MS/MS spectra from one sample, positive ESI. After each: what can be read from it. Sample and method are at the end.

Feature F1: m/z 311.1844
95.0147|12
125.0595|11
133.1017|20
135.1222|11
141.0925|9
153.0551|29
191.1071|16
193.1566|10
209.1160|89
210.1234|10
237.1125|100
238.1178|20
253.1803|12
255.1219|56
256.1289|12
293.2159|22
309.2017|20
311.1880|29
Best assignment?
Best ion formula, uncertain: C17H27O5+. Confidence 0.75. Observed at 281 s.
Peaks: 125.0595 C7H9O2+ loss of C10H18O3; 133.1017 C10H13+ loss of C7H14O5; 153.0551 C8H9O3+ loss of C9H18O2; 191.1071 C12H15O2+ loss of C5H12O3; 209.1160 C12H17O3+ loss of C5H10O2; 237.1125 C13H17O4+ loss of C4H10O; 253.1803 C15H25O3+ loss of C2H2O2; 255.1219 C13H19O5+ loss of C4H8; 256.1289 C13H20O5+•; 311.1880 precursor

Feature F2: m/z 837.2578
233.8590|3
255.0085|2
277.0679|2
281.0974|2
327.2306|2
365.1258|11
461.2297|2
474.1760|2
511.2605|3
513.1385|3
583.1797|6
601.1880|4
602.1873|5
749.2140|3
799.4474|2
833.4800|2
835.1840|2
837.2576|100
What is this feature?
Best ion formula, uncertain: C40H46NaO18+. This ion alone may not settle the call. Observed at 282 s.

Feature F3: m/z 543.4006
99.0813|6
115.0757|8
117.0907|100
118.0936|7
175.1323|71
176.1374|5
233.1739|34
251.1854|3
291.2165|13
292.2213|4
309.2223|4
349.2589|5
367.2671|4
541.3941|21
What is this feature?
Tentatively PPG (9), CC(O)COC(C)COC(C)COC(C)COC(C)COC(C)COC(C)COC(C)COC(C)CO (C27H56O10, [M+H]+). The selected precursor is its M+2 isotope peak. Confidence 0.52. Observed at 283 s.

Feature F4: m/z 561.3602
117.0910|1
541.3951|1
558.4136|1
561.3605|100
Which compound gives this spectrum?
Best ion formula, uncertain: C27H54NaO10+. This ion alone may not settle the call. Observed at 289 s.

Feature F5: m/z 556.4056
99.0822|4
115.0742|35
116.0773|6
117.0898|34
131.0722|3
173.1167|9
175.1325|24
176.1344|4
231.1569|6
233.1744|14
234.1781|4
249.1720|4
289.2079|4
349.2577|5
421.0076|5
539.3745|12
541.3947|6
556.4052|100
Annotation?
Best ion formula, uncertain: C27H58NO10+. This ion alone may not settle the call. Confidence 0.85. Observed at 290 s.
Peaks: 115.0742 C6H11O2+; 117.0898 C6H13O2+; 173.1167 C9H17O3+; 175.1325 C9H19O3+; 233.1744 C12H25O4+; 249.1720 C15H23NO2+•; 349.2577 C18H37O6+; 539.3745 C27H55O10+ loss of NH3; 556.4052 precursor

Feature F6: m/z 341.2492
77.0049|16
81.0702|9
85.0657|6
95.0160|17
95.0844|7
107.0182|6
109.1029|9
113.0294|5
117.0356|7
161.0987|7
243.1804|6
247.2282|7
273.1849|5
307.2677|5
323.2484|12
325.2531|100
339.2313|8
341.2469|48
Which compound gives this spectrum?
Best ion formula, uncertain: C20H37O2S+. A better scan would help confirm this. Observed at 293 s.

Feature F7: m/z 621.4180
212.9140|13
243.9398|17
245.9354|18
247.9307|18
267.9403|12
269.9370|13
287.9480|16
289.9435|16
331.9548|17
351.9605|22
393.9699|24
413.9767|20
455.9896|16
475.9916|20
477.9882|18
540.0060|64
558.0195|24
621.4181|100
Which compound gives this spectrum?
The ion is C30H62NaO11+. This ion alone may not settle the call. Much of the strong signal is not assigned to this ion. Observed at 295 s.

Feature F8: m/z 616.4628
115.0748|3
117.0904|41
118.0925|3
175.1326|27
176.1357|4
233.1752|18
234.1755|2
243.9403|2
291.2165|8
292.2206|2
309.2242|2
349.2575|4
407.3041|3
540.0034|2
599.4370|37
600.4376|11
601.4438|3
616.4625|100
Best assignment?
[M+NH4]+ of C30H62O11, probably PPG (10), CC(O)COC(C)COC(C)COC(C)COC(C)COC(C)COC(C)COC(C)COC(C)COC(C)CO. Class: Organooxygen compounds. Confidence 0.81. Observed at 298 s.
Peaks: 115.0748 C6H11O2+; 117.0904 C6H13O2+; 175.1326 C9H19O3+; 233.1752 C12H25O4+; 291.2165 C15H31O5+; 599.4370 C30H63O11+ loss of NH3; 616.4625 precursor
Candidates for C30H62O11 [M+NH4]+, with the chance of each: PPG (10), CC(O)COC(C)COC(C)COC(C)COC(C)COC(C)COC(C)COC(C)COC(C)COC(C)CO (81%); CC(O)COC(C)COC(C)COC(C)COC(C)COCC(C)OCC(C)OCC(C)OCC(C)OCC(C)O (3%); not listed (16%)

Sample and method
Acquired on: maXis
Study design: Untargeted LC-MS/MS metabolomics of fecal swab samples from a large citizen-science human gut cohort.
Run type: blank
Dataset: AmericanGut3K dataset
Tags: Fecal
